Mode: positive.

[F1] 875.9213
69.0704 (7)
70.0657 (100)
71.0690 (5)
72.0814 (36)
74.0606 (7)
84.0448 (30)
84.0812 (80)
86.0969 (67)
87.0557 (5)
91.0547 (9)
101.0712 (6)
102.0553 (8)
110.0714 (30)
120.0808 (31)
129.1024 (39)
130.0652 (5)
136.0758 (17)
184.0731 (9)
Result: By mass alone: 120.0808 C8H10N+, 110.0714 C5H8N3+, 102.0553 C4H8NO2+, 101.0712 C4H9N2O+, 91.0547 C7H7+, 86.0969 C5H12N+, 84.0812 C5H10N+, 84.0448 C4H6NO+, 74.0606 C3H8NO+, 72.0814 C4H10N+, 70.0657 C4H8N+, 69.0704 C5H9+. tR 6.0 min.

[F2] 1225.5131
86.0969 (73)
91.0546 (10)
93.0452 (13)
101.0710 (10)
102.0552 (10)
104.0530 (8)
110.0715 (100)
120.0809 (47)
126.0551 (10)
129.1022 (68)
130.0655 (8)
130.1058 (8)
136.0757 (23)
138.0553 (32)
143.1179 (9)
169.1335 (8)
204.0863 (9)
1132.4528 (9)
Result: By mass alone: 138.0553 C7H8NO2+, 130.0655 C9H8N+, 120.0809 C8H10N+, 110.0715 C5H8N3+, 102.0552 C4H8NO2+, 101.0710 C4H9N2O+, 93.0452 C5H5N2+, 91.0546 C7H7+, 86.0969 C5H12N+. tR 6.0 min.

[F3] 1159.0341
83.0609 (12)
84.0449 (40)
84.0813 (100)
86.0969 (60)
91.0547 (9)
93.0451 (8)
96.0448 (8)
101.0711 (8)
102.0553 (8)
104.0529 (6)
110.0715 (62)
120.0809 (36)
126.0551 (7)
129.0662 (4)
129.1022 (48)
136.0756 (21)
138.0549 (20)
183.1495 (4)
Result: By mass alone: 120.0809 C8H10N+, 110.0715 C5H8N3+, 102.0553 C4H8NO2+, 101.0711 C4H9N2O+, 96.0448 C5H6NO+, 93.0451 C5H5N2+, 91.0547 C7H7+, 86.0969 C5H12N+, 84.0813 C5H10N+, 84.0449 C4H6NO+, 83.0609 C4H7N2+. tR 6.0 min.

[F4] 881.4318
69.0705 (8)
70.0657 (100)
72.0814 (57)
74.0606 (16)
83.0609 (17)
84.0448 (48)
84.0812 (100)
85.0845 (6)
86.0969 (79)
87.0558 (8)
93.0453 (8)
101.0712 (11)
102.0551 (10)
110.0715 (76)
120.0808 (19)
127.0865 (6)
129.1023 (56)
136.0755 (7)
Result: By mass alone: 120.0808 C8H10N+, 110.0715 C5H8N3+, 102.0551 C4H8NO2+, 101.0712 C4H9N2O+, 93.0453 C5H5N2+, 87.0558 C3H7N2O+, 86.0969 C5H12N+, 84.0812 C5H10N+, 84.0448 C4H6NO+, 83.0609 C4H7N2+, 74.0606 C3H8NO+, 72.0814 C4H10N+, 70.0657 C4H8N+, 69.0705 C5H9+. tR 6.1 min.

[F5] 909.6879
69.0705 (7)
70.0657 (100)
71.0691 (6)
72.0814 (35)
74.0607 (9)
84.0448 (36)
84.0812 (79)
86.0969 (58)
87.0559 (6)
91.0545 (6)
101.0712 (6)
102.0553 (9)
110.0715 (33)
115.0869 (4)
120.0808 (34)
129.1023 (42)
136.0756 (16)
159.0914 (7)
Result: By mass alone: 159.0914 C10H11N2+, 120.0808 C8H10N+, 110.0715 C5H8N3+, 102.0553 C4H8NO2+, 101.0712 C4H9N2O+, 91.0545 C7H7+, 87.0559 C3H7N2O+, 86.0969 C5H12N+, 84.0812 C5H10N+, 84.0448 C4H6NO+, 74.0607 C3H8NO+, 72.0814 C4H10N+, 70.0657 C4H8N+, 69.0705 C5H9+. tR 6.1 min.

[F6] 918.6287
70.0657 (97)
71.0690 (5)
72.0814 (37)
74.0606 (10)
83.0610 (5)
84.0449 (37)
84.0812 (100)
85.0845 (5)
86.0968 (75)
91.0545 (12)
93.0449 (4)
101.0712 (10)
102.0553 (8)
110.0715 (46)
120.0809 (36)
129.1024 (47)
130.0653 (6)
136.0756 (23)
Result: By mass alone: 130.0653 C9H8N+, 120.0809 C8H10N+, 110.0715 C5H8N3+, 102.0553 C4H8NO2+, 101.0712 C4H9N2O+, 91.0545 C7H7+, 86.0968 C5H12N+, 84.0812 C5H10N+, 84.0449 C4H6NO+, 83.0610 C4H7N2+, 74.0606 C3H8NO+, 72.0814 C4H10N+, 70.0657 C4H8N+. tR 6.1 min.

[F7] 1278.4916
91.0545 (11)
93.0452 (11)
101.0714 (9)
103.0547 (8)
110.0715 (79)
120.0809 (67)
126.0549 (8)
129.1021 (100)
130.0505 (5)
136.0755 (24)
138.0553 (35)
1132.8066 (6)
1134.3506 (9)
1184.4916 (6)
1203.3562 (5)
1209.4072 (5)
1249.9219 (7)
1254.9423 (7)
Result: By mass alone: 138.0553 C7H8NO2+, 130.0505 C5H8NO3+, 120.0809 C8H10N+, 110.0715 C5H8N3+, 103.0547 C8H7+, 101.0714 C4H9N2O+, 93.0452 C5H5N2+, 91.0545 C7H7+. tR 6.1 min.

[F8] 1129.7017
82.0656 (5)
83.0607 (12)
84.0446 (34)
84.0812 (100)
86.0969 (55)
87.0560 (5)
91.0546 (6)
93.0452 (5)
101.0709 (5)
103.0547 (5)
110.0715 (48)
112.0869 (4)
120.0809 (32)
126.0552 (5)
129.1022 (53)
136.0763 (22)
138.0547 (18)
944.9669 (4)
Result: By mass alone: 136.0763 C8H10NO+, 120.0809 C8H10N+, 110.0715 C5H8N3+, 101.0709 C4H9N2O+, 91.0546 C7H7+, 86.0969 C5H12N+, 84.0812 C5H10N+, 84.0446 C4H6NO+, 83.0607 C4H7N2+. tR 6.1 min.

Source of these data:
Source: Mus musculus
MS platform: Q Exactive
Extract: dichloromethane-methanol (3:1)
Method: C8 column, positive mode, Q Exactive
Material: heart slices
Study: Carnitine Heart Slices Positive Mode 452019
